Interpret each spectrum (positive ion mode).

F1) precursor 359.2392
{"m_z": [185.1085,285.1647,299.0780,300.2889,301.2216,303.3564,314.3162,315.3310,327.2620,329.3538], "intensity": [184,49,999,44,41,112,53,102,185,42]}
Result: Reads as siloxane background ion. A better scan would help confirm this. Retention 714 s.

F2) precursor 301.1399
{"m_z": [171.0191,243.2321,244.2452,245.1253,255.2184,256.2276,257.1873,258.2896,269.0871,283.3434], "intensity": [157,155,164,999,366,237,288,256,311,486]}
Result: Ion formula C16H22NaO4+; adduct and structure open. This ion alone may not settle the call. Some main peaks are unassigned, so the spectrum may be mixed. Retention 717 s.

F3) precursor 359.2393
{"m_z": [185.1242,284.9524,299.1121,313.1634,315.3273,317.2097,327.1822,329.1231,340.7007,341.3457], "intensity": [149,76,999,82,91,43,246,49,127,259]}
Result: Reads as siloxane background ion. A better scan would help confirm this. Retention 712 s.

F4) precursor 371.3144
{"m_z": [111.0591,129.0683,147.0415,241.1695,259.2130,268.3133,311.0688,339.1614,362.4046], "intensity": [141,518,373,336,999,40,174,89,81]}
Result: Tentative composition C22H43O4+. A better scan would help confirm this. Some main peaks are unassigned, so the spectrum may be mixed. Retention 708 s.

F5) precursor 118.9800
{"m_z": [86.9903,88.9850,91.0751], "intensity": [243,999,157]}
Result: Reads as inorganic or metal-containing ion. A better scan would help confirm this. Retention 722 s.

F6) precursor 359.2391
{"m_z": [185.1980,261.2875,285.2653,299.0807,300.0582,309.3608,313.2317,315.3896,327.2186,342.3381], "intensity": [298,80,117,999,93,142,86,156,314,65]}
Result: Reads as siloxane background ion. A better scan would help confirm this. Retention 709 s.

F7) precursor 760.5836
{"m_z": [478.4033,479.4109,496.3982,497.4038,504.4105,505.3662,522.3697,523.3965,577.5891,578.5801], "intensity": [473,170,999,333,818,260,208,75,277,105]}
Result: A weak lead: PE 37:1, C42H82NO8P, [M+H]+. Retention 717 s.
Peak formulas, by exact mass: 478.4033 C26H57NO4P+ | 479.4109 C30H55O4+ | 496.3982 C29H54NO5+ | 505.3662 C27H54O6P+

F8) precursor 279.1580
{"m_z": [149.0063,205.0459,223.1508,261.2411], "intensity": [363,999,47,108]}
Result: Tentative composition C16H23O4+. A better scan would help confirm this. Some main peaks are unassigned, so the spectrum may be mixed. Retention 720 s.

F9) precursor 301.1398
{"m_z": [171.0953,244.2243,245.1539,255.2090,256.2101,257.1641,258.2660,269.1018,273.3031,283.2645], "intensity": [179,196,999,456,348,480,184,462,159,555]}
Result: Ion formula C16H22NaO4+; adduct and structure open. This ion alone may not settle the call. Some main peaks are unassigned, so the spectrum may be mixed. Retention 720 s.

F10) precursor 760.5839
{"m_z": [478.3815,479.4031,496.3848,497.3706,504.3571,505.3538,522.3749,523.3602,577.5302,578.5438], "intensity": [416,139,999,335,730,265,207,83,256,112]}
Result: Tentative composition C42H83NO8P+. Retention 713 s.

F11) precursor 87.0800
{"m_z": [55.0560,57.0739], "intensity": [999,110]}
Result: Ion formula C5H11O+; adduct and structure open. A better scan would help confirm this. Some main peaks are unassigned, so the spectrum may be mixed. Retention 716 s.

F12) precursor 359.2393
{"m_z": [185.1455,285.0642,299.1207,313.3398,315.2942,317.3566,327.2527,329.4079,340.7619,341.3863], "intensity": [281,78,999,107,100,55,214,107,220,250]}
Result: Reads as siloxane background ion. A better scan would help confirm this. Retention 710 s.

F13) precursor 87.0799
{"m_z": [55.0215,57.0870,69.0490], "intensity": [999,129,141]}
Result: Tentative composition C5H11O+. A better scan would help confirm this. Some main peaks are unassigned, so the spectrum may be mixed. Retention 722 s.

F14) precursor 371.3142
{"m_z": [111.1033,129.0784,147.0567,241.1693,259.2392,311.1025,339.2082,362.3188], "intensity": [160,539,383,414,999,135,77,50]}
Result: Tentative composition C22H43O4+. A better scan would help confirm this. Some main peaks are unassigned, so the spectrum may be mixed. Retention 705 s.

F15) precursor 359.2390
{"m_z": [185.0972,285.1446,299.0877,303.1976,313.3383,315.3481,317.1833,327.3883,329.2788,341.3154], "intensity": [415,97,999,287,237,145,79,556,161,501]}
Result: Reads as siloxane background ion. A better scan would help confirm this. Retention 706 s.

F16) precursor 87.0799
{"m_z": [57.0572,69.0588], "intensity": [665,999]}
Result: Ion formula C5H11O+; adduct and structure open. A better scan would help confirm this. Some main peaks are unassigned, so the spectrum may be mixed. Retention 715 s.

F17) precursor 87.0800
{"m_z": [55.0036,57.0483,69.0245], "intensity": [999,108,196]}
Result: Ion formula C5H11O+; adduct and structure open. A better scan would help confirm this. Some main peaks are unassigned, so the spectrum may be mixed. Retention 712 s.

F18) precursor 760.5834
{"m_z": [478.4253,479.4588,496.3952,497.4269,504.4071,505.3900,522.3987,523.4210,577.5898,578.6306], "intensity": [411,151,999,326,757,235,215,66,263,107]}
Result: A weak lead: PC 34:1, C42H83NO8P, [M]+. Retention 714 s.
Peak formulas, by exact mass: 478.4253 C30H56NO3+ | 577.5898 C39H77O2+ loss of C3H6NO6P

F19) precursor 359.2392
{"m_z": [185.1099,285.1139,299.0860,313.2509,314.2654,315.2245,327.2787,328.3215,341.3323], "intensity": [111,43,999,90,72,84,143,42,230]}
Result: Reads as siloxane background ion. A better scan would help confirm this. Retention 715 s.

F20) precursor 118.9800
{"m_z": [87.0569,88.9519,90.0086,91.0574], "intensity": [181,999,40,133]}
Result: Reads as inorganic or metal-containing ion. A better scan would help confirm this. Retention 705 s.

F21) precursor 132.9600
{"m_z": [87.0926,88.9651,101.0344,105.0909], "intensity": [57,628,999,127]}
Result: Reads as inorganic or metal-containing ion. A better scan would help confirm this. Retention 710 s.

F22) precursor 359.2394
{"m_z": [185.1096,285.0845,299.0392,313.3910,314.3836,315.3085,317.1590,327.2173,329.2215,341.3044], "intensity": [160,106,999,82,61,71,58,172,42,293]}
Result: Reads as siloxane background ion. A better scan would help confirm this. Retention 713 s.

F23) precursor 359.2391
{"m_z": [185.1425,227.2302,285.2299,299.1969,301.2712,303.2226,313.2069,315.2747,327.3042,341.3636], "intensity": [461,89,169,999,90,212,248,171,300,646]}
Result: Reads as siloxane background ion. A better scan would help confirm this. Retention 708 s.

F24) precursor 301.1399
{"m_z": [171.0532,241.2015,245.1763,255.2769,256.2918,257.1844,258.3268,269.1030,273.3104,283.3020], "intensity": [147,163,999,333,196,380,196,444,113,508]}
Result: Ion formula C16H22NaO4+; adduct and structure open. This ion alone may not settle the call. Some main peaks are unassigned, so the spectrum may be mixed. Retention 718 s.

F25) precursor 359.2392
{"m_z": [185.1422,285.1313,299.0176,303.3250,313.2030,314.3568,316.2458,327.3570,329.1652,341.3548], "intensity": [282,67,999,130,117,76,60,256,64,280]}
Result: Reads as siloxane background ion. A better scan would help confirm this. Retention 711 s.

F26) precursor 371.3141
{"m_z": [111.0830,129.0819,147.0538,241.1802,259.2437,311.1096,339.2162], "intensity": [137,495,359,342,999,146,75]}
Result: Tentative composition C22H43O4+. A better scan would help confirm this. Retention 706 s.
Peak formulas, by exact mass: 241.1802 C14H25O3+ loss of C8H18O | 259.2437 C19H31+ loss of C3H12O4

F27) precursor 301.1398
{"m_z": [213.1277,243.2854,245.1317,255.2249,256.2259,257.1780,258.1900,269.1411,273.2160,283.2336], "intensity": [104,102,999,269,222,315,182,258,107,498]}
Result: Tentative composition C16H22NaO4+. This ion alone may not settle the call. Some main peaks are unassigned, so the spectrum may be mixed. Retention 719 s.

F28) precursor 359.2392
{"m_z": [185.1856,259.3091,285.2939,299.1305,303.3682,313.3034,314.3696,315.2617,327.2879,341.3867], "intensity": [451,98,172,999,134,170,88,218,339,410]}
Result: Reads as siloxane background ion. A better scan would help confirm this. Retention 708 s.

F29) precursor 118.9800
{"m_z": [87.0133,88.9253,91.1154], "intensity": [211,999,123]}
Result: Reads as inorganic or metal-containing ion. A better scan would help confirm this. Retention 723 s.

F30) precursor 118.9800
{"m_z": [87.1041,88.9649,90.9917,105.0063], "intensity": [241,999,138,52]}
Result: Reads as inorganic or metal-containing ion. A better scan would help confirm this. Retention 724 s.

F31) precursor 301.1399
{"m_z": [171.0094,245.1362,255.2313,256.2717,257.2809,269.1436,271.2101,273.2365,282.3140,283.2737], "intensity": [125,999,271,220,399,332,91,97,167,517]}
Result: Ion formula C16H22NaO4+; adduct and structure open. This ion alone may not settle the call. Some main peaks are unassigned, so the spectrum may be mixed. Retention 716 s.

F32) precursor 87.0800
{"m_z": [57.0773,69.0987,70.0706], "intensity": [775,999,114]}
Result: Ion formula C5H11O+; adduct and structure open. A better scan would help confirm this. Some main peaks are unassigned, so the spectrum may be mixed. Retention 717 s.

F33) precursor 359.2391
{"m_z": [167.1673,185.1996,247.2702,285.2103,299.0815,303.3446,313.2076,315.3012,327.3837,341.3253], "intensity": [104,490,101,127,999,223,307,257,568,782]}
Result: Reads as siloxane background ion. A better scan would help confirm this. Retention 705 s.

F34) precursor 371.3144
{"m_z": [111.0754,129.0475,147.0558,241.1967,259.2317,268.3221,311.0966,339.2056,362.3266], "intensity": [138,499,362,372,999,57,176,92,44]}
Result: Tentative composition C22H43O4+. A better scan would help confirm this. Some main peaks are unassigned, so the spectrum may be mixed. Retention 709 s.

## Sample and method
Source: Homo sapiens
Instrument: LTQ Orbitrap Velos (Thermo Scientific)
Material: maternal plasma
Study: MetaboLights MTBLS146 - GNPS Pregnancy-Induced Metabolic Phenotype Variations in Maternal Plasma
